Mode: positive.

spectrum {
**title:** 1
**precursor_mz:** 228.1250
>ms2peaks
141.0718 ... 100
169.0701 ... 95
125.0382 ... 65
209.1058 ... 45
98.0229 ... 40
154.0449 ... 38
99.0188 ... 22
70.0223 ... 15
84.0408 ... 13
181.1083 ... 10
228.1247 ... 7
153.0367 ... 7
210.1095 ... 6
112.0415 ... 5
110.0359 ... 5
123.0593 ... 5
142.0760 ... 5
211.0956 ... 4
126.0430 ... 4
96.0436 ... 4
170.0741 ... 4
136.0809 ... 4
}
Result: Formula: undetermined. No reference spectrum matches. Retention time: 0.3 min.

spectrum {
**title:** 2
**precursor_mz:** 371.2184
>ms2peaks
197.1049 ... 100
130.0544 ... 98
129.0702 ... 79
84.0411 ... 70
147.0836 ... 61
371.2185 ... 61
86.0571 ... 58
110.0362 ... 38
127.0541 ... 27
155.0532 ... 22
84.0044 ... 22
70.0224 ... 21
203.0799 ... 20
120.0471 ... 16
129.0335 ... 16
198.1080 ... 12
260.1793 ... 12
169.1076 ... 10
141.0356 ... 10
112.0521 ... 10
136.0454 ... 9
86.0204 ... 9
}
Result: Low-mass fragments fit 169.1076 C7H13N4O+, 127.0541 C10H7+. Formula: undetermined. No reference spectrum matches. Retention time: 0.6 min.

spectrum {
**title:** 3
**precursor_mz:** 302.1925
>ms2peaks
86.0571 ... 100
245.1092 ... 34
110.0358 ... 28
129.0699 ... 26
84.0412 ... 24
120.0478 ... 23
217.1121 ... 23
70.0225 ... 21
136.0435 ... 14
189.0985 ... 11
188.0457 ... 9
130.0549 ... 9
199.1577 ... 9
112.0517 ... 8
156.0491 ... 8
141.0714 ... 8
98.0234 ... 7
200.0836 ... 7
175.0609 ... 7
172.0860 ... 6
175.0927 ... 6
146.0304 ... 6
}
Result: Low-mass fragments fit 98.0234 C4H4NO2+. Formula: undetermined. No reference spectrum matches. Retention time: 1.1 min.

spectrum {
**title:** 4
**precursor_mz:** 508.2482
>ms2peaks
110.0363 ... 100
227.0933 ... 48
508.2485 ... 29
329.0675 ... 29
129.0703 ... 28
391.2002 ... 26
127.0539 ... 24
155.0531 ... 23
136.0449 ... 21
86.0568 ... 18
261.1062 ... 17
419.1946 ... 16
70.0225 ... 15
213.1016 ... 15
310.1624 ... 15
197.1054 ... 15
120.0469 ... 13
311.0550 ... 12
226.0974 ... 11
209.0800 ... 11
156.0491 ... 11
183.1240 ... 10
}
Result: Low-mass fragments fit 127.0539 C10H7+. Formula: undetermined. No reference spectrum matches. Retention time: 1.5 min.

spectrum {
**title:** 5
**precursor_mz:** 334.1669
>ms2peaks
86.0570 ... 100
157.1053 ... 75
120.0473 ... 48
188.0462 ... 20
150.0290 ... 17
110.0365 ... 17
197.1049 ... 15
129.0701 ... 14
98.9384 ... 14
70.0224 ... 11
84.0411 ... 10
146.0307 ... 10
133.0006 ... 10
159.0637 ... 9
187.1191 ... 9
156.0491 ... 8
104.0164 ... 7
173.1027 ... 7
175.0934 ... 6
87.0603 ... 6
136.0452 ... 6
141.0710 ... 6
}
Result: Low-mass fragments fit 173.1027 C6H13N4O2+. Formula: undetermined. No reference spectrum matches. Retention time: 1.5 min.

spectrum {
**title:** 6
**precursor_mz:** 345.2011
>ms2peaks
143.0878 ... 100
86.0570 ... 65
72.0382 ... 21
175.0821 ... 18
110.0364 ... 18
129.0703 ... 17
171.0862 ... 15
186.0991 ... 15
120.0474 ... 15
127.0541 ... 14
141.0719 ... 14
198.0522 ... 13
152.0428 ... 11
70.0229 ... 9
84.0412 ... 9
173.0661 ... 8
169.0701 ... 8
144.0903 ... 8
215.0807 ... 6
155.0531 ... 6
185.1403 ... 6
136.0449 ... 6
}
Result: Low-mass fragments fit 127.0541 C10H7+. Formula: undetermined. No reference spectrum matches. Retention time: 1.5 min.

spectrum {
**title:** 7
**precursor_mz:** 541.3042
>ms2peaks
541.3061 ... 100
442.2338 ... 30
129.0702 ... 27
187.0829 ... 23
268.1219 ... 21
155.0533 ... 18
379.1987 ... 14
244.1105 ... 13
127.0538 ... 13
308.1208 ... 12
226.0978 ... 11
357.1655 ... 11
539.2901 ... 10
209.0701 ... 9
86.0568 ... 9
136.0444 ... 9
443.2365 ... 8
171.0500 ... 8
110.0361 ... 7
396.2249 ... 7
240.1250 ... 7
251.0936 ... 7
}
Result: Low-mass fragments fit 127.0538 C10H7+. Formula: undetermined. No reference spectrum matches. Retention time: 1.6 min.

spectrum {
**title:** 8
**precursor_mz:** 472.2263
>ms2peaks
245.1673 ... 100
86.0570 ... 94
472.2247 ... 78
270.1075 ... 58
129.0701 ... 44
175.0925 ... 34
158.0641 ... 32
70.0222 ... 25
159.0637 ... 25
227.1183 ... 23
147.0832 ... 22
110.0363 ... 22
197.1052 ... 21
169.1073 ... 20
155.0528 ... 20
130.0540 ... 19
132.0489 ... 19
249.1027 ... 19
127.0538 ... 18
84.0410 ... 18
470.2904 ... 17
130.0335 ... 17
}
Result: Low-mass fragments fit 127.0538 C10H7+. Formula: undetermined. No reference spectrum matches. Retention time: 2.1 min.

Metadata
Species: Paenibacillus
Acquired on: impact HD
Study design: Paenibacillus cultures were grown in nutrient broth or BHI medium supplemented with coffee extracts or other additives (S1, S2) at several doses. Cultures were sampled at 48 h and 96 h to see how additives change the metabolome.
Sample: medium: Nutrient Broth; material: bacterial culture extract; treatment: coffee extract; time: 96 h
Data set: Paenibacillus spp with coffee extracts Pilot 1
